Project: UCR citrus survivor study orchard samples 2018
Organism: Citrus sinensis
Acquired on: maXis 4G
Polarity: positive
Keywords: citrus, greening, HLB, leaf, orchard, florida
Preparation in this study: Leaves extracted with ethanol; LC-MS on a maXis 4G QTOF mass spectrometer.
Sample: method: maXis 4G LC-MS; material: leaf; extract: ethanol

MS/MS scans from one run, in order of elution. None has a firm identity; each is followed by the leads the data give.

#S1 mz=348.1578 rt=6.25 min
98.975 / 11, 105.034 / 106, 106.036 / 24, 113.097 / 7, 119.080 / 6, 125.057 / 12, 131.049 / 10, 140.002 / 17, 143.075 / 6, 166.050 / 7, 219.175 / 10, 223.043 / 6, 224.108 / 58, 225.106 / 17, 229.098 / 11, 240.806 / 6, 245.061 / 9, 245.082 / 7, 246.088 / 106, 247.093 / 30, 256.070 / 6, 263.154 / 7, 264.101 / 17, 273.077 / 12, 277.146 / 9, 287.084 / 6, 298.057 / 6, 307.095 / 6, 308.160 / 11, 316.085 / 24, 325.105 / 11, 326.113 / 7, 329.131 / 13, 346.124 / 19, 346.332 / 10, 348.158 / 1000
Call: C20H23NNaO3+; most likely C20H23NO3 as [M+Na]+. No structure assigned.
Fragment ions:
  105.034: C7H5O+
  125.057: C5H10NaO2+
  131.049: C9H7O+
  166.050: C8H8NO3+
  246.088: C15H13NNaO+
  264.101: C17H14NO2+ (loss of C3H9NaO)
  348.158: C20H23NNaO3+ (precursor)
Chance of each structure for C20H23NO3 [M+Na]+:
  11% Enpiperate, CN1CCC(OC(=O)C(O)(c2ccccc2)c2ccccc2)CC1
  6% CN1CCC(COC(=O)C(O)(c2ccccc2)c2ccccc2)C1
  83% none of these

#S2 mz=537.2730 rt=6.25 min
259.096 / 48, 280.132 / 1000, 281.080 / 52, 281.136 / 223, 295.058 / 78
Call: Tentative composition C32H38N2NaO4+. Another ion of the same compound would help confirm this.
Fragment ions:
  259.096: C15H15O4+
  280.132: C16H19NNaO2+
  281.080: C15H14NaO4+

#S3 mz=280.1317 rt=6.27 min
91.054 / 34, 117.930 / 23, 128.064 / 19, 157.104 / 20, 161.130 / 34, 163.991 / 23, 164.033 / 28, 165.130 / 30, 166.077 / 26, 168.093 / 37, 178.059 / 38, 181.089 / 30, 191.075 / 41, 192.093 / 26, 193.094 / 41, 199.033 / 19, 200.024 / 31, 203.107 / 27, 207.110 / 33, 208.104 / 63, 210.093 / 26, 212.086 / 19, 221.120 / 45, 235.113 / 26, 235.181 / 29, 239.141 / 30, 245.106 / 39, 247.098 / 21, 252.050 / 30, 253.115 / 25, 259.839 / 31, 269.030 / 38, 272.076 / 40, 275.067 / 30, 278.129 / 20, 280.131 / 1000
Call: Tentative composition C16H19NNaO2+. This scan alone may not settle the call.

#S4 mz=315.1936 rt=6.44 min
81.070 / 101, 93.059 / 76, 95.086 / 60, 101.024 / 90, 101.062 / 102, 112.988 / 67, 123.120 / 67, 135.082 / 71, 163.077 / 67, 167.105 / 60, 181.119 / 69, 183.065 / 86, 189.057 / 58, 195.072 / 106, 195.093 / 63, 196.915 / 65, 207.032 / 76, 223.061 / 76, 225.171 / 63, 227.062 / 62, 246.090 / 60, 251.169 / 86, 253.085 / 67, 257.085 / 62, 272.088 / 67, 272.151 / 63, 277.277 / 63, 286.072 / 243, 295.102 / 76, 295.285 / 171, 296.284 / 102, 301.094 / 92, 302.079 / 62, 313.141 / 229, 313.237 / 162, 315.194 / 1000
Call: Ion formula C18H28NaO3+; adduct and structure open. Another ion of the same compound would help confirm this.

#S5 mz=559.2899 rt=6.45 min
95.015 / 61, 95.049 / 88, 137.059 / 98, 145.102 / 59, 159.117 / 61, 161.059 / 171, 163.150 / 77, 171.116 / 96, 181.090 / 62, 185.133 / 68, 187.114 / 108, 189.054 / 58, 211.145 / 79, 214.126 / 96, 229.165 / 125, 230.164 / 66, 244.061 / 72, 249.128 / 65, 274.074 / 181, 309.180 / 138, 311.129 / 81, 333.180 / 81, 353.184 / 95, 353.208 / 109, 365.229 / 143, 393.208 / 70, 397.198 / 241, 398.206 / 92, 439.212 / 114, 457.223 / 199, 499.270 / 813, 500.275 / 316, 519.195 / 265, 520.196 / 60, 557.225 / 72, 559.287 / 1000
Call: Tentative composition C29H44NaO9+. This scan alone may not settle the call.
Fragment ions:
  95.049: C6H7O+
  137.059: C8H9O2+
  145.102: C11H13+
  159.117: C12H15+
  161.059: C10H9O2+
  171.116: C13H15+
  185.133: C14H17+
  189.054: C11H9O3+
  249.128: C18H17O+
  353.208: C21H30NaO3+
  365.229: C19H34NaO5+
  397.198: C22H30NaO5+
  398.206: C22H31NaO5+•
  439.212: C26H31O6+
  457.223: C26H33O7+
  499.270: C29H39O7+ (loss of H5NaO2)
  559.287: C29H44NaO9+ (precursor)
Chance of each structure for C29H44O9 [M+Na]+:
  9% CCC(C)C(=O)OC1CCC2(CO2)C2(COC(C)=O)C(OC(C)=O)CC(C)C(C)(C3CC4CCOC4O3)C12
  6% Ajubractin C, CCC(C)C(=O)OC1CCC2C(C)(C3CC4CCOC4O3)C(C)CC(OC(C)=O)C2(COC(C)=O)C12CO2
  85% none of these

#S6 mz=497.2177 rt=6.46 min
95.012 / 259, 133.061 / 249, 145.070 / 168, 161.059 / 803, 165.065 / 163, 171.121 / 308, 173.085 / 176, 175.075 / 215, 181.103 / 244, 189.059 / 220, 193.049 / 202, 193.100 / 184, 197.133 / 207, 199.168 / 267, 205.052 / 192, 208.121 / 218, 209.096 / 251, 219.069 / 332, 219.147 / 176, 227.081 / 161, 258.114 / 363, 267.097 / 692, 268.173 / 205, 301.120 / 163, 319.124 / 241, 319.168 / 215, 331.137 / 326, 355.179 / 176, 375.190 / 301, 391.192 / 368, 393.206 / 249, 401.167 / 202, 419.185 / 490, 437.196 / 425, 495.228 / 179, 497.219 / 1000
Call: Ion formula C28H33O8+; adduct and structure open. This scan alone may not settle the call.

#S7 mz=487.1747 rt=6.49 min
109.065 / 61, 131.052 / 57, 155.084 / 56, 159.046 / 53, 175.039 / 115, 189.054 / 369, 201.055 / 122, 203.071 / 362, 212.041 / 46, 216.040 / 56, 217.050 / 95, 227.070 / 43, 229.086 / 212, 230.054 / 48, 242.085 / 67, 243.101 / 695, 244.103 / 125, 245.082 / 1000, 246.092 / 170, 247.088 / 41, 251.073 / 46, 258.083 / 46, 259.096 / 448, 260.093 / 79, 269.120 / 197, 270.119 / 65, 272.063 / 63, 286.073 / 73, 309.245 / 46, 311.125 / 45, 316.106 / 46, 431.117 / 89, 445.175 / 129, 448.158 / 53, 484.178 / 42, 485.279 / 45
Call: C29H27O7+; most likely C29H26O7 as [M+H]+. No structure assigned.
Fragment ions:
  109.065: C7H9O+
  175.039: C10H7O3+
  189.054: C11H9O3+
  201.055: C12H9O3+
  203.071: C12H11O3+
  217.050: C12H9O4+
  227.070: C14H11O3+
  229.086: C14H13O3+
  243.101: C15H15O3+
  259.096: C15H15O4+

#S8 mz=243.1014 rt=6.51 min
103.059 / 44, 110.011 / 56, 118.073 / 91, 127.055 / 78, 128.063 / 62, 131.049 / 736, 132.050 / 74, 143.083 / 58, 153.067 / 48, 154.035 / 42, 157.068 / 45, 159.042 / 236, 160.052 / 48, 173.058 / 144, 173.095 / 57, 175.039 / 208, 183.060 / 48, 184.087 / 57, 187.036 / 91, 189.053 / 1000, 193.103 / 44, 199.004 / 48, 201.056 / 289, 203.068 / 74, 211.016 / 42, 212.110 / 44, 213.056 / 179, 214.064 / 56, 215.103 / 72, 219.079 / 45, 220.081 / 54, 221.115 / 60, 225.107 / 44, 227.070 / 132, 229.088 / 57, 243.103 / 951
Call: Ion formula C15H15O3+; adduct and structure open. This scan alone may not settle the call.

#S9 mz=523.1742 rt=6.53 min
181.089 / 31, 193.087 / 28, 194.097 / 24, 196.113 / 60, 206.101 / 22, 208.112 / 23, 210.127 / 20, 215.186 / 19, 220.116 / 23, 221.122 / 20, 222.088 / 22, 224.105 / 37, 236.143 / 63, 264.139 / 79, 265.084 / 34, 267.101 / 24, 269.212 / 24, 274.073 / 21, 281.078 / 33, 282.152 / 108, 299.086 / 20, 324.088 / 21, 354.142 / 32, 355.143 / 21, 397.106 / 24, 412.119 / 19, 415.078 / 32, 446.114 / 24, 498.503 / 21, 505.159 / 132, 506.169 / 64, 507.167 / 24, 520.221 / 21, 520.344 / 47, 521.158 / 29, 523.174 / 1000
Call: Unassigned.

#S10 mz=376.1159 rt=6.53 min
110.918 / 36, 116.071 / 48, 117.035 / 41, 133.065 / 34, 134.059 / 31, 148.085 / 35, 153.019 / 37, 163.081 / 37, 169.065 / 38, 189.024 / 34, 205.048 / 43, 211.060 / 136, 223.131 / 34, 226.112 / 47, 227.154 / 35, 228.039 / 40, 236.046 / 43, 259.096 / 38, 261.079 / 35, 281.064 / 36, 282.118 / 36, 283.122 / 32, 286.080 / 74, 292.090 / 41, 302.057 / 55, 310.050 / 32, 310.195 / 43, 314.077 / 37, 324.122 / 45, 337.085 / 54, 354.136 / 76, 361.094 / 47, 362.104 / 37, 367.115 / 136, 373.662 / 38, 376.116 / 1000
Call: Tentative composition C20H19NNaO5+. This scan alone may not settle the call.

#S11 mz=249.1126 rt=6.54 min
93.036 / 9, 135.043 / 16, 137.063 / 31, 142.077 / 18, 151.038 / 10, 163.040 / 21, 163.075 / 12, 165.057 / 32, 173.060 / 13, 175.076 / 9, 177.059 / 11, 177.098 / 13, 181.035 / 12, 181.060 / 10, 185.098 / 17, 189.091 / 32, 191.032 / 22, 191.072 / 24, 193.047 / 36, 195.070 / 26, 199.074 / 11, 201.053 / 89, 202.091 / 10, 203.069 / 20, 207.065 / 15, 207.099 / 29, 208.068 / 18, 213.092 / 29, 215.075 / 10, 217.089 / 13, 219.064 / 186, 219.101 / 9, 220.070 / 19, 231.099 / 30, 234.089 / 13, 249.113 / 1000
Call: Ion formula C14H17O4+; adduct and structure open.

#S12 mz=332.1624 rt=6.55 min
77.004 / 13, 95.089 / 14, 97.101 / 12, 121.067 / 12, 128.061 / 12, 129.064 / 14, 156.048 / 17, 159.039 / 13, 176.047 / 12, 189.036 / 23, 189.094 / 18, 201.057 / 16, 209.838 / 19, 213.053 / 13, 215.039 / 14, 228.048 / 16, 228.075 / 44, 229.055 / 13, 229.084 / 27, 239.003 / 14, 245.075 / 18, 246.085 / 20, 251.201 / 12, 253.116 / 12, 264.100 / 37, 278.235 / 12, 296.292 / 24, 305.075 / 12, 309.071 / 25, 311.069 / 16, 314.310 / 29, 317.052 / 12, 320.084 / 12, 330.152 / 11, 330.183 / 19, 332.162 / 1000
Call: Ion formula C20H23NNaO2+; adduct and structure open. Another ion of the same compound would help confirm this.

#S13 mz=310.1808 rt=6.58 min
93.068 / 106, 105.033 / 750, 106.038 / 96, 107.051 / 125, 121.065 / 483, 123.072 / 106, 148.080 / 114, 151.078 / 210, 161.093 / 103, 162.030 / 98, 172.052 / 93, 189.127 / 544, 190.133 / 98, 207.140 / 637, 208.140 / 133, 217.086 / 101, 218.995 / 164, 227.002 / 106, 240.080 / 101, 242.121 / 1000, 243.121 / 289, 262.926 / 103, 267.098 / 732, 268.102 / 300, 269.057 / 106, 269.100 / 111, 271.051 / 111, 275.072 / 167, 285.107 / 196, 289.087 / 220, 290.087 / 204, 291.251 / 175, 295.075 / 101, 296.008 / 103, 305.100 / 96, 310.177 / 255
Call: Ion formula C20H24NO2+; adduct and structure open. This scan alone may not settle the call. Much of the strong signal is not assigned to this ion.

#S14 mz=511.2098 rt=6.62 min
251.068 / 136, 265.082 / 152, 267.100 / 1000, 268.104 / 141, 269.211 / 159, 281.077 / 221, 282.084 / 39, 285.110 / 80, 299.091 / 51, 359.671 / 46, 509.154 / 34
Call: Ion formula C30H32NaO6+; adduct and structure open.

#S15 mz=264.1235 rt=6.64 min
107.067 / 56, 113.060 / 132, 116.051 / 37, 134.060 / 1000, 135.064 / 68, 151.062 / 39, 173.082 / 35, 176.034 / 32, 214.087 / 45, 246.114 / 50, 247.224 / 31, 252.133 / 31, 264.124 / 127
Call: Tentative formulas, best first: C14H18NO4+, score 0.91. If right, neutral C14H17NO4, [M+H]+. Assuming C14H18NO4+: assigned ions: 214.087 C13H12NO2+, 134.060 C8H8NO+, 113.060 C6H9O2+.
